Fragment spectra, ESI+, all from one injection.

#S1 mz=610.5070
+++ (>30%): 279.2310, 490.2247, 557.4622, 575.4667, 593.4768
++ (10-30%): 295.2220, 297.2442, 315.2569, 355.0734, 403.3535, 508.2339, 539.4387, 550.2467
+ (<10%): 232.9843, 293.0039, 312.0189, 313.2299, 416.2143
Best ion formula, uncertain: C36H68NO6+. Elutes at 138 s.
Peak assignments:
- 593.4768 C36H65O6+ (NH3 lost)
- 575.4667 C36H63O5+ (H2O + NH3 lost)
- 315.2569 C21H33NO+•
- 297.2442 C18H33O3+
- 279.2310 C18H31O2+

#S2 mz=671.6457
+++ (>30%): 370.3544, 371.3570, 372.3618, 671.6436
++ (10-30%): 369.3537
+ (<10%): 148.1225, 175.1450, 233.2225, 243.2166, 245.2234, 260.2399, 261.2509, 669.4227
Tentative formulas, best first: C44H83N2O2+ 0.46. Elutes at 660 s.

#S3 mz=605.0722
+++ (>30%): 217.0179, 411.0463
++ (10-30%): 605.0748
Tentative formulas, best first: C21H21N2O19+ 0.11. Elutes at 687 s.

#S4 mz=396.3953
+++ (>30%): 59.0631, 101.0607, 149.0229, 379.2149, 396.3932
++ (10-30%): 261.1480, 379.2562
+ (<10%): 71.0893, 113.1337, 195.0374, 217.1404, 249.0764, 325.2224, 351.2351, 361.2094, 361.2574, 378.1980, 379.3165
Low-mass fragments fit 113.1337 C8H17+, 101.0607 C5H9O2+. Elutes at 911 s.

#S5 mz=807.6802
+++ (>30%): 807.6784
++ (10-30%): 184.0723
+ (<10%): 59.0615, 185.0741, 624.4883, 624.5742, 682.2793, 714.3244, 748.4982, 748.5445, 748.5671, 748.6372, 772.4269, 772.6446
Mass differences fit H2O + NH3 to 772.6446. Low-mass fragments fit 59.0615 C2H7N2+. Elutes at 515 s.

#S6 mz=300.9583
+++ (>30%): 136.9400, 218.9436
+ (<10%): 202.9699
Reads as inorganic or metal-containing ion. Elutes at 28 s.

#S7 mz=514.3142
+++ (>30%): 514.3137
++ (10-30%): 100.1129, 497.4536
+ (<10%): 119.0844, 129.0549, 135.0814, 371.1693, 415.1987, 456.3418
Low-mass fragments fit 135.0814 C9H11O+, 100.1129 C6H14N+. Elutes at 805 s.

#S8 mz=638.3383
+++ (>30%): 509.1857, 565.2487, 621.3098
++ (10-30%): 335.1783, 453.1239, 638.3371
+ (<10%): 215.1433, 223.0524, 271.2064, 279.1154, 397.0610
Best ion formula, uncertain: C33H54NO7P2+. Elutes at 295 s.
Structure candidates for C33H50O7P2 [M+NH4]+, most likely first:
- CC(C)(C)c1ccc(OP2OCC3(CO2)COP(=O)(Oc2ccc(C(C)(C)C)cc2C(C)(C)C)OC3)c(C(C)(C)C)c1: 39%
- something else: 61%
Peak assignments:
- 638.3371 C33H54NO7P2+ (precursor)
- 621.3098 C33H51O7P2+ (NH3 lost)
- 565.2487 C29H43O7P2+ (C4H11N lost)
- 509.1857 C25H35O7P2+
- 453.1239 C21H27O7P2+
- 271.2064 C19H27O+
- 223.0524 C11H12O3P+

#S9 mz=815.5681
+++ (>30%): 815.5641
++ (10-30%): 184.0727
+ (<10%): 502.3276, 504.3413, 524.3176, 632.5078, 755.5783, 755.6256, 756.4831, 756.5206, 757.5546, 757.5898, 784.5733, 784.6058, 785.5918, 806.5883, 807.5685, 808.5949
Best ion formula, uncertain: C47H80N2O7P+. This ion alone may not settle the call. Elutes at 398 s.
Peak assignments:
- 815.5641 C47H80N2O7P+ (precursor)
- 757.5546 C46H78O6P+ (CH2N2O lost)
- 756.5206 C44H73N2O6P+•
- 504.3413 C26H51NO6P+
- 502.3276 C26H49NO6P+
- 184.0727 C5H15NO4P+

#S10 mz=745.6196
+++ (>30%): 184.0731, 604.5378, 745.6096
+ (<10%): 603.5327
Composition C42H86N2O6P+; not identified further. Elutes at 424 s.

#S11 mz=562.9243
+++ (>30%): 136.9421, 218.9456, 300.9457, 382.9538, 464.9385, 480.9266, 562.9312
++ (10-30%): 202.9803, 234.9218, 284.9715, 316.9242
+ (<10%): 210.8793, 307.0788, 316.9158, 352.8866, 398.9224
Reads as inorganic or metal-containing ion. Elutes at 29 s.

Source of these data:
Organism: Homo sapiens
Clinical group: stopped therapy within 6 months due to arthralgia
Method: positive mode
Material: serum
Time: 3 months
Treatment: aromatase inhibitor therapy
Study: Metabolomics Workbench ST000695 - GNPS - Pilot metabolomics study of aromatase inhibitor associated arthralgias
